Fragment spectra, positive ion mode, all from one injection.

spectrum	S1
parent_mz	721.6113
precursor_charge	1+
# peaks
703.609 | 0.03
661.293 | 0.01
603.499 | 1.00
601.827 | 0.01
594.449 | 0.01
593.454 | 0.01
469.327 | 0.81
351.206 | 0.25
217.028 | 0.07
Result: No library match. Formula candidates: C43H81N2O6+ 0.10. Retention 24.5 min.

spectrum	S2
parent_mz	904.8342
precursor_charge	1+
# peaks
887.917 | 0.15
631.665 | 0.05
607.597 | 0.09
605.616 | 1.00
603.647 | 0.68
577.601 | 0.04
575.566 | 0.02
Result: Best ion formula, uncertain: C57H110NO6+. Retention 28.6 min.

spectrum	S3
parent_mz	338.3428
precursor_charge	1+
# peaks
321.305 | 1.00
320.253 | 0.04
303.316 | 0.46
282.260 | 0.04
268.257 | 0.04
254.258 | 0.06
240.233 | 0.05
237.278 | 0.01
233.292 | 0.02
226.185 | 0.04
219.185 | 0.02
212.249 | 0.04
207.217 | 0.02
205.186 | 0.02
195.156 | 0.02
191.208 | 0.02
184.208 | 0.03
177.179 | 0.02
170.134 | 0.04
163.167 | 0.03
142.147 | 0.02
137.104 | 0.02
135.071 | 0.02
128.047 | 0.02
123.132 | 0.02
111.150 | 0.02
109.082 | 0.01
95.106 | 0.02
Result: Ion formula C22H44NO+; adduct and structure open. This scan alone may not settle the call. Retention 16.0 min.

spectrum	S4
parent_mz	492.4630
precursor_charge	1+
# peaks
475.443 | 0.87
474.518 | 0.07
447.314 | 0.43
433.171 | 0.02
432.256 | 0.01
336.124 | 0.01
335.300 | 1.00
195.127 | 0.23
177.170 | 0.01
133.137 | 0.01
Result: Best ion formula, uncertain: C28H62NO5+. This scan alone may not settle the call. Retention 14.9 min.

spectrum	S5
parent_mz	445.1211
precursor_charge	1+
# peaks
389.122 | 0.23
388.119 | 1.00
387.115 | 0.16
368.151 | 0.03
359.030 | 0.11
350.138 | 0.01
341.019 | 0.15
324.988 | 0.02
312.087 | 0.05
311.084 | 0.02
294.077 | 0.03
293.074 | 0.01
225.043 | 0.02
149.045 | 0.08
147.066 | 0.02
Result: Reads as metal adduct ion. (p = 0.52). Retention 16.2 min.

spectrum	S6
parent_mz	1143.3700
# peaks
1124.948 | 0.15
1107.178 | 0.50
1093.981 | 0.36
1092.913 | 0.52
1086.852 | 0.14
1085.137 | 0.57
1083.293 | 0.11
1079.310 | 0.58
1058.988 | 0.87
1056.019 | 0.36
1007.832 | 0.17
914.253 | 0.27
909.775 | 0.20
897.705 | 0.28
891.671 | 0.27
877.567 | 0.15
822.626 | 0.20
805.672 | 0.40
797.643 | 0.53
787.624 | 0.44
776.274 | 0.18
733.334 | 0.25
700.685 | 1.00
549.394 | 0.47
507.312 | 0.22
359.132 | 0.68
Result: Best ion formula, uncertain: C56H64NaO24+. Retention 23.8 min.

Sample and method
Instrument: LTQ Velos ETD
Sample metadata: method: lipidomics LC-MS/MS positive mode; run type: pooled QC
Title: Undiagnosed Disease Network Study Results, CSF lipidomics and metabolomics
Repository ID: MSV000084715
